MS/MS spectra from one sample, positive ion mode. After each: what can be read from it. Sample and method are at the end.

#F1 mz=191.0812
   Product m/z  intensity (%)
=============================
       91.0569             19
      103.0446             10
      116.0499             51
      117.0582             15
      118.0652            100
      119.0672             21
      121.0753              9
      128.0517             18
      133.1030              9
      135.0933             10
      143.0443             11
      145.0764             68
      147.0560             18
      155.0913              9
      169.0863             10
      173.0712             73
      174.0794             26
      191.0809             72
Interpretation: Likely formula C10H10N2O2 ([M+H]+, ion C10H11N2O2+). Eluted at 225 s.
Fragment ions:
- 116.0499: C8H6N+
- 118.0652: C8H8N+
- 121.0753: C7H9N2+
- 128.0517: C9H6N+
- 135.0933: C8H11N2+
- 145.0764: C9H9N2+
- 147.0560: C8H7N2O+
- 173.0712: C10H9N2O+
- 191.0809: C10H11N2O2+ (precursor)

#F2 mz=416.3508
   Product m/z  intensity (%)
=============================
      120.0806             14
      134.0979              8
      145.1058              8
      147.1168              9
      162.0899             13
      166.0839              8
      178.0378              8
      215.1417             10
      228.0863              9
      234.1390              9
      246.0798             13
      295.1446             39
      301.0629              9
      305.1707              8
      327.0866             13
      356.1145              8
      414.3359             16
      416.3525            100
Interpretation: Best ion formula, uncertain: C27H46NO2+. This scan alone may not settle the call. Eluted at 322 s.

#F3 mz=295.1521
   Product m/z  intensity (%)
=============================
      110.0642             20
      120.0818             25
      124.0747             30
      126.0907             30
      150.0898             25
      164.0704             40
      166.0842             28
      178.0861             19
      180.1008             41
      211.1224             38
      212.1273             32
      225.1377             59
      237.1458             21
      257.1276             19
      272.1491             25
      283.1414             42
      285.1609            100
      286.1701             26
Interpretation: No confident match or formula. Eluted at 323 s.

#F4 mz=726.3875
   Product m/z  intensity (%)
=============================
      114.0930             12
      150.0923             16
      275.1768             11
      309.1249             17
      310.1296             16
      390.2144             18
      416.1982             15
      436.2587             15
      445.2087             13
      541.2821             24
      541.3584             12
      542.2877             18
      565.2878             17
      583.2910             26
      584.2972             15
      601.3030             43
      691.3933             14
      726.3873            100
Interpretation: Ranked ion formulas (unconfirmed): C37H60NO11S+ (100% of fragment height). Eluted at 432 s.

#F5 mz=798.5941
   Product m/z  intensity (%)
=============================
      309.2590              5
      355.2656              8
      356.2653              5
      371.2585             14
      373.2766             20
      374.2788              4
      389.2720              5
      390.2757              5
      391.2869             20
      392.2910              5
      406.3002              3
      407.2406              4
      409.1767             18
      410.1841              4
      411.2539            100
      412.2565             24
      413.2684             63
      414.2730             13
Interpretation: Best ion formula, uncertain: C48H80NO8+. This ion alone may not settle the call. Eluted at 479 s.
Fragment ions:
- 309.2590: C23H33+
- 355.2656: C24H35O2+
- 371.2585: C24H35O3+
- 373.2766: C24H37O3+
- 391.2869: C24H39O4+
- 409.1767: C28H25O3+
- 411.2539: C26H35O4+
- 413.2684: C26H37O4+

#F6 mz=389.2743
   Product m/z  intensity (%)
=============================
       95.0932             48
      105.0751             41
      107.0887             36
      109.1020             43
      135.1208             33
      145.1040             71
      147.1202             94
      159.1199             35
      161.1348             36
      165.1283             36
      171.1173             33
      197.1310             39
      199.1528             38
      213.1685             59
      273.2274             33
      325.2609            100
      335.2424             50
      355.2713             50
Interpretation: Precursor loses 3 H2O to 335.2424, CH2O2 + H2O to 325.2609. Fragments with one fitting formula: 109.1020 C8H13+. Eluted at 500 s.

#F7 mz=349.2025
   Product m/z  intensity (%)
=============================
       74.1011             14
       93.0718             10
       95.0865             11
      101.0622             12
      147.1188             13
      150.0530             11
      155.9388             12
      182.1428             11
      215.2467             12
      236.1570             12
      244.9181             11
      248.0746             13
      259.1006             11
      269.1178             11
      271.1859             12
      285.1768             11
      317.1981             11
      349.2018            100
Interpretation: Best ion formula, uncertain: C18H30NaO5+. This ion alone may not settle the call. Some main peaks are unassigned, so the spectrum may be mixed. Eluted at 512 s.

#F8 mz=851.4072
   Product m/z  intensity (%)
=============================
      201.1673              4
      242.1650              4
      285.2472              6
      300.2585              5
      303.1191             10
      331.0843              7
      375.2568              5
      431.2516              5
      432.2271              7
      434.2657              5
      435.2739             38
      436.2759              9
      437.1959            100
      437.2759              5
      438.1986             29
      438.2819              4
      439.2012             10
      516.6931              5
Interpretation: Best ion formula, uncertain: C48H60NaO12+. This scan alone may not settle the call. Eluted at 522 s.
Fragment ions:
- 375.2568: C23H35O4+

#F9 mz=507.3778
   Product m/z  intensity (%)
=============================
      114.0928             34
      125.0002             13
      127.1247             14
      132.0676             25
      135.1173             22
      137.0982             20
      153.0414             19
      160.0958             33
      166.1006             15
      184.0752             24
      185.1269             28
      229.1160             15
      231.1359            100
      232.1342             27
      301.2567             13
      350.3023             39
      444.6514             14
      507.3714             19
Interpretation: Ranked ion formulas (unconfirmed): C29H51N2O5+ (81% of fragment height). Fragments with one fitting formula: 137.0982 C9H13O+, 127.1247 C7H15N2+. Eluted at 538 s.

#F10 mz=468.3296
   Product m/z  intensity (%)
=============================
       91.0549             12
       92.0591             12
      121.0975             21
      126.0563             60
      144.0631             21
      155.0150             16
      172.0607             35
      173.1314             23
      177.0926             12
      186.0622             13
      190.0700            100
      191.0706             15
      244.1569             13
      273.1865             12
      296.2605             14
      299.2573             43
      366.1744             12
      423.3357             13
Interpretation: Best ion formula, uncertain: C26H46NO6+. This scan alone may not settle the call. Eluted at 541 s.
Fragment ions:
- 91.0549: C7H7+
- 126.0563: C6H8NO2+
- 172.0607: C7H10NO4+
- 173.1314: C13H17+
- 177.0926: C11H13O2+
- 190.0700: C7H12NO5+
- 244.1569: C12H22NO4+
- 296.2605: C18H34NO2+
- 299.2573: C18H35O3+

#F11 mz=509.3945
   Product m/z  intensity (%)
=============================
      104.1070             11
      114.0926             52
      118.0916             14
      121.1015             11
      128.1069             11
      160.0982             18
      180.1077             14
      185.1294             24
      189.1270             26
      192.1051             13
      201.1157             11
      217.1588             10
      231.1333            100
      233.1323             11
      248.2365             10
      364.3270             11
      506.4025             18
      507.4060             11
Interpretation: Fragments with one fitting formula: 104.1070 C5H14NO+. Eluted at 553 s.

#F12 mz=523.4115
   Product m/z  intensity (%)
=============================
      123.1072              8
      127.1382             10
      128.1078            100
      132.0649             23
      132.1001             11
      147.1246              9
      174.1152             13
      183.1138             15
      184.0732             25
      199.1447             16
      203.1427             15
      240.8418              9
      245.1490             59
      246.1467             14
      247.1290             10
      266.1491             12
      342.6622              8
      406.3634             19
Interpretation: Fragments with one fitting formula: 147.1246 C5H15N4O+, 132.0649 C5H10NO3+. Eluted at 561 s.

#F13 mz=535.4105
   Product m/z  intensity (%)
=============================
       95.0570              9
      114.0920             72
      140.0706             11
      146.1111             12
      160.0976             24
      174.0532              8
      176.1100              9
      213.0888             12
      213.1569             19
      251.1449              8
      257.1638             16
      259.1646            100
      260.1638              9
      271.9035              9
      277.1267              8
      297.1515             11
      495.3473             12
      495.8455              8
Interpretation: Not annotated. Eluted at 562 s.

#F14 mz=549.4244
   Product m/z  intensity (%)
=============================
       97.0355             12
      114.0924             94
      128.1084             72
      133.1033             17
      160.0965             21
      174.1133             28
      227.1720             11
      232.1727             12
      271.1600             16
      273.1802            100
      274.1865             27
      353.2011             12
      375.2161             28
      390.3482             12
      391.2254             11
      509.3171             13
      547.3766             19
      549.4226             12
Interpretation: Ranked ion formulas (unconfirmed): C32H57N2O5+ (68% of fragment height). Eluted at 575 s.

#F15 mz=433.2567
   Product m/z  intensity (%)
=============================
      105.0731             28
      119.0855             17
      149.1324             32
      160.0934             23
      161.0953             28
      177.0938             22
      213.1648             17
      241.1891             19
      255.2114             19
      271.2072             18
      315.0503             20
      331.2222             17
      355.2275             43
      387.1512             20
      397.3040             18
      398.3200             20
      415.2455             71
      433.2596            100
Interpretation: Best ion formula, uncertain: C25H37O6+. Some main peaks are unassigned, so the spectrum may be mixed. Eluted at 577 s.

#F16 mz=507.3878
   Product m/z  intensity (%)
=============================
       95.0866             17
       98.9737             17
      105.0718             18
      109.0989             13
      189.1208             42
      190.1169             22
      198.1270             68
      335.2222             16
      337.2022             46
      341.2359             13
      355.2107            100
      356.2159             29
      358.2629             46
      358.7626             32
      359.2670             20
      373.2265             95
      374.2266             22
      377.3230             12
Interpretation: Fragments with one fitting formula: 95.0866 C7H11+. Eluted at 652 s.

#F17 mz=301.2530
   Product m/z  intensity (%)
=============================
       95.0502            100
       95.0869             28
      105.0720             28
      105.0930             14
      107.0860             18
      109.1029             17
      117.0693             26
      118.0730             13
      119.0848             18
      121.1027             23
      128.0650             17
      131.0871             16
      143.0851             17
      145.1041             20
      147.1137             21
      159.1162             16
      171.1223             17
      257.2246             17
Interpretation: Best ion formula, uncertain: C21H33O+. Eluted at 691 s.
Fragment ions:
- 95.0502: C6H7O+
- 95.0869: C7H11+
- 105.0720: C8H9+
- 107.0860: C8H11+
- 109.1029: C8H13+
- 117.0693: C9H9+
- 119.0848: C9H11+
- 121.1027: C9H13+
- 131.0871: C10H11+
- 143.0851: C11H11+
- 159.1162: C12H15+
- 257.2246: C19H29+

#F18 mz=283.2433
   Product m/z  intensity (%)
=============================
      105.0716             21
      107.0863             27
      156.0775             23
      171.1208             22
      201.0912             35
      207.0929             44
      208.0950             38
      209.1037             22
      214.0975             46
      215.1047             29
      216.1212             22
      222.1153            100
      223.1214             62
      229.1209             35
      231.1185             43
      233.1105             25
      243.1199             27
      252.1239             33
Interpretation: Fragments with one fitting formula: 107.0863 C8H11+. Eluted at 698 s.

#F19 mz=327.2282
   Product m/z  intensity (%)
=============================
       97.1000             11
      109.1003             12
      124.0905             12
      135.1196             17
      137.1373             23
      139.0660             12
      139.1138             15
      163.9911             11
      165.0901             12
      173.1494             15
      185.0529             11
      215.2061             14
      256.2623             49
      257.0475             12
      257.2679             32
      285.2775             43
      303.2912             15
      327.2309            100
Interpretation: Fragments with one fitting formula: 139.1138 C9H15O+, 97.1000 C7H13+. Eluted at 792 s.

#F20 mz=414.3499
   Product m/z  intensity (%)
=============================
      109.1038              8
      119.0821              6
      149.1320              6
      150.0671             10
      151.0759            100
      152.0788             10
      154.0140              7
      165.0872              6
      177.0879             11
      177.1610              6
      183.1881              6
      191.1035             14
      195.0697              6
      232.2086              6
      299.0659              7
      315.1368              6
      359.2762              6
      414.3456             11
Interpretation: Ranked ion formulas (unconfirmed): C26H44N3O+ (57% of fragment height). Eluted at 851 s.

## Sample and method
Organism or sample type: Homo sapiens
Mass spectrometer: maXis
Study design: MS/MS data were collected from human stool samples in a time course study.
Material: stool
Method: maXis instrument, MS/MS
Project: Human Stool Study from Human Stool
MassIVE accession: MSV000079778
